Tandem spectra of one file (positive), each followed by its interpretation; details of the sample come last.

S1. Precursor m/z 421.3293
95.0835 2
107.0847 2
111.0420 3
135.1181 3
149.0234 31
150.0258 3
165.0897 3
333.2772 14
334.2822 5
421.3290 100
Composition C24H46NaO4+; not identified further. Another ion of the same compound would help confirm this. Elutes at 505 s.

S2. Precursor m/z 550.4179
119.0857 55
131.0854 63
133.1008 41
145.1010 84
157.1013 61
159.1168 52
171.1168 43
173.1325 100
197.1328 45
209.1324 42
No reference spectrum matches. No formula scored well. Low-mass fragments fit 173.1325 C13H17+, 171.1168 C13H15+, 159.1168 C12H15+, 157.1013 C12H13+, 145.1010 C11H13+, 133.1008 C10H13+, 131.0854 C10H11+, 119.0857 C9H11+. Elutes at 542 s.

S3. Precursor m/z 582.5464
252.2689 15 C17H34N+
264.2690 100 C18H34N+
265.2725 20
282.2797 15 C18H36NO+
564.5347 5 C36H70NO3+
A weak lead: Cer 36:1;O3, C36H71NO4, [M+H]+. Elutes at 512 s.

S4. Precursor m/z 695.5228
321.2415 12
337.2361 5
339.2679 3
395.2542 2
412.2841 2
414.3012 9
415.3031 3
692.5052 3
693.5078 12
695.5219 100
Tentative composition C42H72NaO6+. A better scan would help confirm this. Elutes at 497 s.

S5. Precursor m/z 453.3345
160.0451 1
187.0366 18 C9H8NaO3+
188.0444 17 C9H9NaO3+•
189.0519 2 C9H10NaO3+
283.2631 2 C18H35O2+
450.4096 7
451.2206 1
451.3250 1
451.4136 6
453.3343 100 precursor
Tentative composition C28H46NaO3+. Another ion of the same compound would help confirm this. Elutes at 523 s.

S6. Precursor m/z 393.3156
183.1172 9 C14H15+
211.1481 6 C16H19+
223.1466 7
224.1576 10
241.1601 9
253.1583 29 C18H21O+
267.1742 10 C19H23O+
268.1826 100 C19H24O+•
269.1856 27
393.3151 57 precursor
Tentative composition C28H41O+. A better scan would help confirm this. Elutes at 520 s.
Candidates for C28H40O [M+H]+, with the chance of each: Ergosta-4,6,8(14),22-tetraen-3-one, CC(C)C(C)C=CC(C)C1CCC2=C3C=CC4=CC(=O)CCC4(C)C3CCC21C 0.38 | something else 0.62

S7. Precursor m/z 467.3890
107.0854 69 C8H11+
109.1009 77 C8H13+
121.1010 90 C9H13+
135.1163 83 C10H15+
147.1165 69 C11H15+
149.1328 58 C11H17+
161.1326 62 C12H17+
175.1472 65
189.1632 100 C14H21+
203.1812 58
C32H51O2+; most likely C32H50O2 as [M+H]+. No structure assigned. Elutes at 519 s.

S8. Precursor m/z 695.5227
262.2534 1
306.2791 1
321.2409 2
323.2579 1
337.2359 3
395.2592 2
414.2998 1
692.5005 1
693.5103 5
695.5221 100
Tentative composition C42H72NaO6+. A better scan would help confirm this. Elutes at 501 s.

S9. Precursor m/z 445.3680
139.0747 15 C8H11O2+
149.0233 100 C8H5O3+
150.0267 8
165.0908 12 C10H13O2+
428.3652 4
Tentative composition C29H49O3+. Elutes at 535 s.

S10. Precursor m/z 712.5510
282.2789 22 C18H36NO+
321.2577 23 C24H33+
339.2680 33 C24H35O+
341.2834 19 C24H37O+
414.3004 100 C26H40NO3+
415.3035 33
416.3153 53 C26H42NO3+
536.5046 85 C34H66NO3+
537.5077 18
554.5130 22 C34H68NO4+
Tentatively CCCCCC=CCC=CCCCCCCCC(=O)OC1CCC2(C)C(CCC3C2CC(O)C2(C)C(C(C)CCC(=O)NCC(=O)O)CCC32)C1 or a related isomer (C44H73NO6, [M+H]+). Likely class: Steroids and steroid derivatives. A better scan would help confirm this. Elutes at 502 s.
Candidates for C44H73NO6 [M+H]+, with the chance of each: CCCCCC=CCC=CCCCCCCCC(=O)OC1CCC2(C)C(CCC3C2CC(O)C2(C)C(C(C)CCC(=O)NCC(=O)O)CCC32)C1 0.35 | CCCCCC=CCC=CCCCCCCCC(=O)OC1CCC2(C)C(C1)CC(O)C1C2CCC2(C)C(C(C)CCC(=O)NCC(=O)O)CCC12 (in silico) 0.03 | something else 0.62

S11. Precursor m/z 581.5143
95.0855 47 C7H11+
97.1019 66 C7H13+
109.1014 50 C8H13+
135.1165 47 C10H15+
147.1171 55 C11H15+
149.1315 51
161.1319 58 C12H17+
245.2264 100 C18H29+
263.2371 99 C18H31O+
265.2530 45 C18H33O+
C36H69O5+; most likely C36H68O5 as [M+H]+. No structure assigned. Elutes at 539 s.
Candidates for C36H68O5 [M+H]+, with the chance of each: 12-(12-hydroxyoctadecanoyloxy)octadec-9-enoic acid, CCCCCCC(O)CCCCCCCCCCC(=O)OC(CC=CCCCCCCCC(=O)O)CCCCCC 0.16 | [(Z,12R)-12-hydroxyoctadec-9-enoyl] 12-hydroxyoctadecanoate, CCCCCCC(O)CC=CCCCCCCCC(=O)OC(=O)CCCCCCCCCCC(O)CCCCCC 0.07 | something else 0.77

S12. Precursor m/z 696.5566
158.0798 13
193.1584 13 C13H21O+
201.1633 17 C15H21+
215.1793 14 C16H23+
321.2573 15 C24H33+
339.2693 30 C24H35O+
363.1721 13
414.3004 100 C26H40NO3+
415.3034 31
416.3137 12
Tentative composition C44H74NO5+. Elutes at 551 s.

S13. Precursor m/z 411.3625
95.0858 10 C7H11+
97.0651 61 C6H9O+
109.0650 100 C7H9O+
109.1011 10 C8H13+
123.0804 19 C8H11O+
150.0679 13
151.0755 75
177.0909 8
191.1075 14
411.3625 29 precursor
Tentative composition C29H47O+. A better scan would help confirm this. Elutes at 549 s.
Candidates for C29H46O [M+H]+, with the chance of each: Stigmasta-4,22-dien-3-one, CCC(C=CC(C)C1CCC2C3CCC4=CC(=O)CCC4(C)C3CCC12C)C(C)C 0.13 | C=C(CCC(C)C1CCC2C3CCC4=CC(=O)CCC4(C)C3CCC12C)C(C)(C)C 0.06 | C=C(C)C(C)(C)CCC(C)C1CCC2C3CCC4=CC(=O)CCC4(C)C3CCC12C 0.04 | C=C(CCC(C)C1CCC2C3CCC4=CC(=O)CCC4(C)C3CCC12C)C(C)CC 0.03 | something else 0.74

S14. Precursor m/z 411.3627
97.0650 61 C6H9O+
109.0651 100 C7H9O+
110.0680 9
123.0805 19 C8H11O+
150.0683 13
151.0757 65
177.0912 9
191.1071 15
313.2532 10 C22H33O+
411.3615 41 precursor
C29H47O+; most likely C29H46O as [M+H]+. No structure assigned. A better scan would help confirm this. Elutes at 547 s.
Candidates for C29H46O [M+H]+, with the chance of each: Stigmasta-4,22-dien-3-one, CCC(C=CC(C)C1CCC2C3CCC4=CC(=O)CCC4(C)C3CCC12C)C(C)C 0.17 | something else 0.83

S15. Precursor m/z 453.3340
187.0363 8 C9H8NaO3+
188.0443 16 C9H9NaO3+•
189.0511 2
427.4036 1
450.3654 2
450.4092 3
451.4106 2
453.3340 100 precursor
Tentative composition C28H46NaO3+. Another ion of the same compound would help confirm this. Elutes at 522 s.

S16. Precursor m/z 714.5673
284.2950 14 C18H38NO+
321.2585 19 C24H33+
323.2736 27 C24H35+
339.2681 39 C24H35O+
341.2844 30 C24H37O+
414.2999 100 C26H40NO3+
415.3050 29
416.3160 80 C26H42NO3+
417.3182 17
538.5203 40 C34H68NO3+
Tentative composition C44H76NO6+. Elutes at 529 s.
Candidates for C44H75NO6 [M+H]+, with the chance of each: CCCCCCC(O)CC=CCCCCCCCC(=O)OC1CCC2(C)C(CCC3C2CCC2(C)C(C(C)CCC(=O)NCC(=O)O)CCC32)C1 (in silico) 0.08 | CCCCCCC(O)CC=CCCCCCCCC(=O)OC1CC2C(CCC3CCCCC32C)C2CCC(C(C)CCC(=O)NCC(=O)O)C12C (in silico) 0.03 | something else 0.89

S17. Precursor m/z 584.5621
266.2846 30 C18H36N+
282.2794 7 C18H36NO+
284.2951 63 C18H38NO+
285.2986 13
302.3056 12 C18H40NO2+
548.5402 100 C36H70NO2+
549.5441 39
550.5468 8
566.5497 21 C36H72NO3+
567.5536 10
A weak lead: Cer 36:0;O3, C36H73NO4, [M+H]+. Elutes at 524 s.

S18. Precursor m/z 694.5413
149.1328 11 C11H17+
158.0815 14 C7H12NO3+
161.1325 16 C12H17+
175.1484 16 C13H19+
201.1636 20 C15H21+
321.2581 31 C24H33+
339.2686 53 C24H35O+
340.2717 15
414.3003 100 C26H40NO3+
415.3038 27
Tentatively CCCCCC=CCC=CCCCCCCCC(=O)OC1CCC2(C)C(CCC3C2CC(O)C2(C)C(C(C)CCC(=O)NCC(=O)O)CCC32)C1 or a related isomer (C44H73NO6, [M+H-H2O]+). Elutes at 539 s.
Candidates for C44H73NO6 [M+H-H2O]+, with the chance of each: CCCCCC=CCC=CCCCCCCCC(=O)OC1CCC2(C)C(CCC3C2CC(O)C2(C)C(C(C)CCC(=O)NCC(=O)O)CCC32)C1 0.56 | something else 0.44

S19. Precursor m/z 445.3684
95.0856 27 C7H11+
109.1022 22 C8H13+
123.1164 22 C9H15+
137.0587 66
139.0749 65 C8H11O2+
151.0750 50 C9H11O2+
165.0913 100 C10H13O2+
166.0953 23
417.3754 34
418.3752 22
Tentative composition C29H49O3+. Elutes at 525 s.

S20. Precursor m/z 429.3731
149.0959 14 C10H13O+
163.1119 17 C11H15O+
165.0910 100 C10H13O2+
166.0945 12
175.1115 7 C12H15O+
177.0912 19 C11H13O2+
191.1068 16 C12H15O2+
205.1223 17 C13H17O2+
219.1381 8 C14H19O2+
429.3728 13 precursor
C29H49O2+; most likely C29H48O2 as [M+H]+. No structure assigned. Elutes at 528 s.
Candidates for C29H48O2 [M+H]+, with the chance of each: C=C(C)CCCC(C)CCCC(C)CCCC1(C)CCc2c(C)c(O)c(C)c(C)c2O1 0.30 | C=C(C)C(CCC(C)CCCC(C)C)CCC1(C)CCc2c(C)c(O)c(C)c(C)c2O1 0.03 | something else 0.67

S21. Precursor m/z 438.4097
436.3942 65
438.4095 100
Tentative composition C31H52N+. Another ion of the same compound would help confirm this. Elutes at 509 s.

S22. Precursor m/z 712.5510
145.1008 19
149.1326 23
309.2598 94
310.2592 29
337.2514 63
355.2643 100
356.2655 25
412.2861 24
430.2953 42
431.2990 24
C44H74NO6+; most likely C44H73NO6 as [M+H]+. No structure assigned. Elutes at 546 s.

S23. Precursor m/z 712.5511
252.2688 24 C17H34N+
264.2689 100 C18H34N+
265.2715 14
282.2795 12 C18H36NO+
339.2677 14 C24H35O+
414.3002 43 C26H40NO3+
415.3030 13
518.4932 31 C34H64NO2+
536.5038 20 C34H66NO3+
698.5571 9
Tentative composition C44H74NO6+. Elutes at 513 s.
Candidates for C44H73NO6 [M+H]+, with the chance of each: CCCCCC=CCC=CCCCCCCCC(=O)OC1CCC2(C)C(CCC3C2CC(O)C2(C)C(C(C)CCC(=O)NCC(=O)O)CCC32)C1 0.40 | something else 0.60

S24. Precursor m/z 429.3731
149.0960 12 C10H13O+
151.0752 12 C9H11O2+
163.1117 16 C11H15O+
165.0910 100 C10H13O2+
166.0945 11
167.0702 28
177.0909 19 C11H13O2+
191.1068 16 C12H15O2+
205.1225 16 C13H17O2+
429.3728 12 precursor
Tentative composition C29H49O2+. Elutes at 538 s.
Candidates, with the chance of each: Cc1c(C)c2c(c(C)c1O)C=CC(C)(CCCC(C)CCCC(C)CCCC(C)C)O2 as [M+H]+ 0.30 | Tocopherylquinone, CC1=C(C)C(=O)C(CCC(C)(O)CCCC(C)CCCC(C)CCCC(C)C)=C(C)C1=O as [M+H-H2O]+ 0.07 | something else 0.63

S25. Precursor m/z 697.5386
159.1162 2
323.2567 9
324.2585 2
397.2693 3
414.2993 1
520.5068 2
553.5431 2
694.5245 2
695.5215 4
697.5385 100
Tentative composition C42H74NaO6+. A better scan would help confirm this. Elutes at 515 s.

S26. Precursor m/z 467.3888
95.0860 52 C7H11+
107.0857 53 C8H11+
109.1013 100 C8H13+
119.0862 51 C9H11+
121.1008 57 C9H13+
161.1323 72 C12H17+
189.1635 96 C14H21+
191.1799 77 C14H23+
203.1786 80 C15H23+
407.3654 61
C32H51O2+; most likely C32H50O2 as [M+H]+. No structure assigned. Likely class: Prenol lipids. Elutes at 514 s.

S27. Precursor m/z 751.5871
149.1329 6 C11H17+
163.1480 4 C12H19+
195.1377 7 C12H19O2+
339.2688 8 C24H35O+
357.2791 100 C24H37O2+
358.2832 28
359.2944 26 C24H39O2+
360.2975 7
Tentatively CC(CCC(=O)O)C1CCC2C3CCC4CC(OC(=O)CCC(C)C5CCC6C7CCC8CC(O)CCC8(C)C7CC(O)C56C)CCC4(C)C3CCC12C or a related isomer (C48H78O6, [M+H]+). Elutes at 516 s.
Candidates for C48H78O6 [M+H]+, with the chance of each: CC(CCC(=O)O)C1CCC2C3CCC4CC(OC(=O)CCC(C)C5CCC6C7CC(O)C8CC(O)CCC8(C)C7CCC56C)CCC4(C)C3CCC12C 0.12 | CC(CCC(=O)OC1CCC2(C)C(CCC3C2CC(O)C2(C)C(C(C)CCC(=O)O)CCC32)C1)C1CCC2C3CCC4CC(O)CCC4(C)C3CCC12C 0.09 | CC(CCC(=O)O)C1CCC2C3CCC4CC(OC(=O)CCC(C)C5CCC6C7CCC8CC(O)CCC8(C)C7CC(O)C56C)CCC4(C)C3CCC12C 0.08 | CC(CCC(=O)OC1CCC2(C)C(C1)CC(O)C1C2CCC2(C)C(C(C)CCC(=O)O)CCC12)C1CCC2C3CCC4CC(O)CCC4(C)C3CCC12C (in silico) 0.06 | CC(CCC(=O)O)C1CCC2C3CCC4CC(OC(=O)CCC(C)C5CCC6C7C(O)CC8CC(O)CCC8(C)C7CCC56C)CCC4(C)C3CCC12C 0.05 | something else 0.60

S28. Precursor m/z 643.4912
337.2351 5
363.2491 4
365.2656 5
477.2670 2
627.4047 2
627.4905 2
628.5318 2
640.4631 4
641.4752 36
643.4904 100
Tentative composition C38H68NaO6+. Elutes at 505 s.

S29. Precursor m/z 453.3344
187.0365 100 C9H8NaO3+
188.0396 11
453.3335 11 precursor
Tentative composition C28H46NaO3+. Elutes at 538 s.
Candidates for C28H46O3 [M+Na]+, with the chance of each: Cc1c(O)cc2c(c1C=O)OC(C)(CCCC(C)CCCC(C)CCCC(C)C)CC2 0.11 | Cc1cc(O)c(C=O)c2c1OC(C)(CCCC(C)CCCC(C)CCCC(C)C)CC2 0.10 | CC(=O)c1c(O)ccc2c1OC(C)(CCCC(C)CCCC(C)CCCC(C)C)CC2 0.06 | CC(=O)c1cc2c(cc1O)OC(C)(CCCC(C)CCCC(C)CCCC(C)C)CC2 0.04 | something else 0.69

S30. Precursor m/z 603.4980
95.0858 28 C7H11+
109.1020 21 C8H13+
149.1324 23 C11H17+
173.1321 22 C13H17+
175.1490 36 C13H19+
585.4869 61 C36H66NaO4+
586.4888 25
600.4664 44
601.4787 100
603.4923 34 precursor
Tentative composition C36H68NaO5+. A better scan would help confirm this. Elutes at 530 s.
Candidates for C36H68O5 [M+Na]+, with the chance of each: [(Z,12R)-12-hydroxyoctadec-9-enoyl] 12-hydroxyoctadecanoate, CCCCCCC(O)CC=CCCCCCCCC(=O)OC(=O)CCCCCCCCCCC(O)CCCCCC 0.11 | 12-(12-hydroxyoctadecanoyloxy)octadec-9-enoic acid, CCCCCCC(O)CCCCCCCCCCC(=O)OC(CC=CCCCCCCCC(=O)O)CCCCCC 0.06 | something else 0.83

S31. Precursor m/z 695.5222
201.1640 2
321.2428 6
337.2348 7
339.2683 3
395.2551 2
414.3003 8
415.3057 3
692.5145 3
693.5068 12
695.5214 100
Tentative composition C42H72NaO6+. A better scan would help confirm this. Elutes at 498 s.

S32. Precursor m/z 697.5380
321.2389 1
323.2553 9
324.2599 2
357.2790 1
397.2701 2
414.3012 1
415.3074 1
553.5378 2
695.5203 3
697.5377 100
Tentative composition C42H74NaO6+. Elutes at 517 s.

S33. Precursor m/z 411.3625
83.0858 19 C6H11+
95.0855 14 C7H11+
97.0651 54 C6H9O+
109.0648 87 C7H9O+
121.0643 29 C8H9O+
123.0807 20 C8H11O+
151.0754 100
191.1065 19
409.3454 28
411.3609 27 precursor
Composition C29H47O+; not identified further. A better scan would help confirm this. Elutes at 552 s.
Candidates for C29H46O [M+H]+, with the chance of each: Stigmasta-4,22-dien-3-one, CCC(C=CC(C)C1CCC2C3CCC4=CC(=O)CCC4(C)C3CCC12C)C(C)C 0.40 | something else 0.60

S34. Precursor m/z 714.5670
321.2581 23 C24H33+
323.2742 15 C24H35+
339.2684 37 C24H35O+
341.2849 21 C24H37O+
414.3006 100 C26H40NO3+
415.3040 25
416.3162 53 C26H42NO3+
417.3196 14
538.5190 52 C34H68NO3+
556.5284 15
Tentative composition C44H76NO6+. Elutes at 527 s.
Candidates for C44H75NO6 [M+H]+, with the chance of each: CCCCCCCCC=CCCCCCCCC(=O)OC1CCC2(C)C(CCC3C2CC(O)C2(C)C(C(C)CCC(=O)NCC(=O)O)CCC32)C1 (in silico) 0.08 | CCCCCCC(O)CC=CCCCCCCCC(=O)OC1CCC2(C)C(CCC3C2CCC2(C)C(C(C)CCC(=O)NCC(=O)O)CCC32)C1 (in silico) 0.06 | something else 0.86
